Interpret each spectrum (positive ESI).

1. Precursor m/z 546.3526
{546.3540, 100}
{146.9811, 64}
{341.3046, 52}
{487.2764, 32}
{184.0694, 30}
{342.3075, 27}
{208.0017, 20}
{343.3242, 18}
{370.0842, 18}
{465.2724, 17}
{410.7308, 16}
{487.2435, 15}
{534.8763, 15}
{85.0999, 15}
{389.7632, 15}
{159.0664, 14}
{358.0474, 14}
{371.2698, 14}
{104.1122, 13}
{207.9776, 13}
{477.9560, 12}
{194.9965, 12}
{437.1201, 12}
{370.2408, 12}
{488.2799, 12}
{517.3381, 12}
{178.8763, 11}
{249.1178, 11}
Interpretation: A weak lead: LPC 18:0 or its isomer PC O-18:0, C26H54NO7P, [M+Na]+. Retention time: 545 s.

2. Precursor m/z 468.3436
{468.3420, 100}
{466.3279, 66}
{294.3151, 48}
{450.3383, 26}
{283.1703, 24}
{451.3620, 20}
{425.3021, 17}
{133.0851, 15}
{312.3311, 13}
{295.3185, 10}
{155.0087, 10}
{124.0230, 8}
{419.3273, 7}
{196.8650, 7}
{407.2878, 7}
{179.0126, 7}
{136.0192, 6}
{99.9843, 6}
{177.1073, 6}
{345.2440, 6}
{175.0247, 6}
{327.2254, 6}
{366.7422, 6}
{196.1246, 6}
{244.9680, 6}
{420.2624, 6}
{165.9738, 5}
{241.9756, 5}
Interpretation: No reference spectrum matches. Ranked ion formulas (unconfirmed): C30H46NO3+, score 0.15. Retention time: 561 s.

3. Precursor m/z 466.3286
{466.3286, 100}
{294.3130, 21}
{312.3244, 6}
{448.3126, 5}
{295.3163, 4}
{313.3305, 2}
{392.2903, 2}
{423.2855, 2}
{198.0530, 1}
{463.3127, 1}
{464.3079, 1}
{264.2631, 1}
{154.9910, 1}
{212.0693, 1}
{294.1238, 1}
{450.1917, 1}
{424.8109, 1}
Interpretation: Likely formula C23H48NO6P ([M+H]+, ion C23H49NO6P+). Likely class: Glycerophospholipids. Retention time: 563 s.
Annotated peaks: 294.3130 = C20H40N+; 312.3244 = C20H42NO+; 392.2903 = C20H43NO4P+; 423.2855 = C21H44O6P+; 466.3286 = C23H49NO6P+ (precursor)

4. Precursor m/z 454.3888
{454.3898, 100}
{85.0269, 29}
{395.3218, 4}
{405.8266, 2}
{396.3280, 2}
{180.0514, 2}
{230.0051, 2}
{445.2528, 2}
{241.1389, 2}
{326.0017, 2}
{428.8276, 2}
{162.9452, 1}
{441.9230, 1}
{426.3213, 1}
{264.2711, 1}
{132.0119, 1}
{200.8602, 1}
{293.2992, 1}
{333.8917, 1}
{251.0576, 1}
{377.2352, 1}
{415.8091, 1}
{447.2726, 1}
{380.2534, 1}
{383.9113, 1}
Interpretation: Best ion formula, uncertain: C27H52NO4+. Retention time: 582 s.

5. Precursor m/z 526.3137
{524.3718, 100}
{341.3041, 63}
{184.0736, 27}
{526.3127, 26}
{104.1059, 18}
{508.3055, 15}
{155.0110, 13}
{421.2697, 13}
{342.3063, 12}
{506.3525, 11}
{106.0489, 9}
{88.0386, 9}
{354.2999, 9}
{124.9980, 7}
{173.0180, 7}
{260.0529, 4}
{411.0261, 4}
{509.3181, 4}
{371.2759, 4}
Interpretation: The ion is C24H49NO9P+. Retention time: 560 s.

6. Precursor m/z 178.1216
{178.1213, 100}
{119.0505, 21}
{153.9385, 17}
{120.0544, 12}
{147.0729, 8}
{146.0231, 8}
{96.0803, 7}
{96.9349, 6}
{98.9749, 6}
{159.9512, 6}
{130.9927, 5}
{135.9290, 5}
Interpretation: Best ion formula, uncertain: C11H16NO+. This scan alone may not settle the call. Retention time: 556 s.

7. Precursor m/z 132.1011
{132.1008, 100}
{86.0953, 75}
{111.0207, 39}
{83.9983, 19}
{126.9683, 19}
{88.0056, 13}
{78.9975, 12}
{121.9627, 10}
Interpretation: Likely formula C6H13NO2 ([M+H]+, ion C6H14NO2+). Retention time: 569 s.

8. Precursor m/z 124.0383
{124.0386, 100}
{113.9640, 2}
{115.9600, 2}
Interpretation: Best ion formula, uncertain: C6H6NO2+. Retention time: 573 s.

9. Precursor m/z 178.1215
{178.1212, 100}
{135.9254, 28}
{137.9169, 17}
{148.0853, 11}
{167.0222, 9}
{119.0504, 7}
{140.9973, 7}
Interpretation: Best ion formula, uncertain: C11H16NO+. This scan alone may not settle the call. Retention time: 569 s.

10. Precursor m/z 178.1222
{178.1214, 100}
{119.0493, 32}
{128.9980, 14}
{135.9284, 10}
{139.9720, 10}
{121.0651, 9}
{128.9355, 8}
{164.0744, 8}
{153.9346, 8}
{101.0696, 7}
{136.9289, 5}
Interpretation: Best ion formula, uncertain: C11H16NO+. Retention time: 557 s.

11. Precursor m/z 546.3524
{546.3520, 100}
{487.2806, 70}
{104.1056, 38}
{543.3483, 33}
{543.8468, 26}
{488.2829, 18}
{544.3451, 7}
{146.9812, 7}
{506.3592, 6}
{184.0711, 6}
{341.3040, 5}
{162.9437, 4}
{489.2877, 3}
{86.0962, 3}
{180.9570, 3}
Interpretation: Likely the lipid LPC 18:0 (C26H54NO7P, [M+Na]+). Retention time: 552 s.
Annotated peaks: 86.0962 = C5H12N+; 104.1056 = C5H14NO+; 146.9812 = C2H5NaO4P+; 341.3040 = C21H41O3+; 487.2806 = C23H45NaO7P+; 546.3520 = C26H54NNaO7P+ (precursor)

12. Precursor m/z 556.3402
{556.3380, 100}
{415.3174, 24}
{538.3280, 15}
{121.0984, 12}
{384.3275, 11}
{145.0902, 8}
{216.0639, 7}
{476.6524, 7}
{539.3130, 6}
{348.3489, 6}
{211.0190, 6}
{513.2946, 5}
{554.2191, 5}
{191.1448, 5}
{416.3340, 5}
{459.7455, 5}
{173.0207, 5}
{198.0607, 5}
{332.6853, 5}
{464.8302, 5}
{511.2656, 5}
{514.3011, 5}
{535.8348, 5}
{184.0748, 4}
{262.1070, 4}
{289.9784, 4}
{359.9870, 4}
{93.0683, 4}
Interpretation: Best ion formula, uncertain: C29H51NO7P+. Retention time: 543 s.

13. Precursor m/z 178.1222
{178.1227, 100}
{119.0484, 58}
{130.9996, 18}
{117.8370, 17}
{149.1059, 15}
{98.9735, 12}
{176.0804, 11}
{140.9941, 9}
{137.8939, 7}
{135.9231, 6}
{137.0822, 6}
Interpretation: Likely formula C11H15NO ([M+H]+, ion C11H16NO+). Retention time: 568 s.

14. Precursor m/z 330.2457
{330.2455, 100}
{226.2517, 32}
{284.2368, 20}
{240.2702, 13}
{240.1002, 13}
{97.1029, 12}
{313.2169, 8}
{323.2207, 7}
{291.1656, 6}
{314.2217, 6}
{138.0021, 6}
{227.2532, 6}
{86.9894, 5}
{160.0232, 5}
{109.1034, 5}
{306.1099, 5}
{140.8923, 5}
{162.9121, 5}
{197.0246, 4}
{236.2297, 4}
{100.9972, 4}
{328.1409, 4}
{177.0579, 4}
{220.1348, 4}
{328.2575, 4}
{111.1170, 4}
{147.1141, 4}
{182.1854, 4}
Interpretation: Best ion formula, uncertain: C18H36NO2S+. Retention time: 544 s.

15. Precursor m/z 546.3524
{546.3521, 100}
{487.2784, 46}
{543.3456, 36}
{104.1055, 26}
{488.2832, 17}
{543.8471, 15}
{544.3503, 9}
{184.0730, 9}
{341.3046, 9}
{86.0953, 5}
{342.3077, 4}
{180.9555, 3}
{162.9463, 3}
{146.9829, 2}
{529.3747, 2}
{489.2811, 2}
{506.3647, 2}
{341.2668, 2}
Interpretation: Likely the lipid LPC 18:0 (C26H54NO7P, [M+Na]+). Retention time: 554 s.
Annotated peaks: 86.0953 = C5H12N+; 104.1055 = C5H14NO+; 146.9829 = C4H4O4P+; 341.3046 = C21H41O3+; 487.2784 = C23H45NaO7P+; 546.3521 = C26H54NNaO7P+ (precursor)

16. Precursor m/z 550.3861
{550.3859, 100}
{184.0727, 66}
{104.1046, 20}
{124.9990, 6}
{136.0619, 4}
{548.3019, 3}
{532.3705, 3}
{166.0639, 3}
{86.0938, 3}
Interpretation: A weak lead: LPC 20:1, C28H56NO7P, [M+H]+. This scan alone may not settle the call. Retention time: 563 s.
Annotated peaks: 124.9990 = C2H6O4P+; 166.0639 = C12H8N+; 184.0727 = C5H15NO4P+; 532.3705 = C28H55NO6P+; 550.3859 = C28H57NO7P+ (precursor)

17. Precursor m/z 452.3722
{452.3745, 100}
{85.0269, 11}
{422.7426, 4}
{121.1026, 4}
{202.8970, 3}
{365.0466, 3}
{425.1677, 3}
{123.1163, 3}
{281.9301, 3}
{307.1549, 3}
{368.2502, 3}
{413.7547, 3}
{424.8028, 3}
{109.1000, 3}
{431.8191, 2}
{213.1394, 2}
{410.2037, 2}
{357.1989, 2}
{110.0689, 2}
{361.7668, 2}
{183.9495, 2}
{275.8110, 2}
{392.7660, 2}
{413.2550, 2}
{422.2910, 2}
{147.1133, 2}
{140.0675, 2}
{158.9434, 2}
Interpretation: Best ion formula, uncertain: C27H50NO4+. Retention time: 551 s.

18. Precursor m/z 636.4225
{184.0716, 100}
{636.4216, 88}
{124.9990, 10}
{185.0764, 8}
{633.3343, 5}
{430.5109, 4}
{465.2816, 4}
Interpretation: Best ion formula, uncertain: C32H63NO9P+. Likely class: Glycerophospholipids. Retention time: 569 s.
Annotated peaks: 124.9990 = C2H6O4P+; 184.0716 = C5H15NO4P+; 636.4216 = C32H63NO9P+ (precursor)

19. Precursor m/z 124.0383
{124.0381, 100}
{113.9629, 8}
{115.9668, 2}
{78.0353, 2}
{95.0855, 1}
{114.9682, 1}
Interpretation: Best ion formula, uncertain: C6H6NO2+. This scan alone may not settle the call. Retention time: 574 s.

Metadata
Organism or sample type: Mus musculus
MS platform: maXis
Health: autism spectrum disorder model
Project: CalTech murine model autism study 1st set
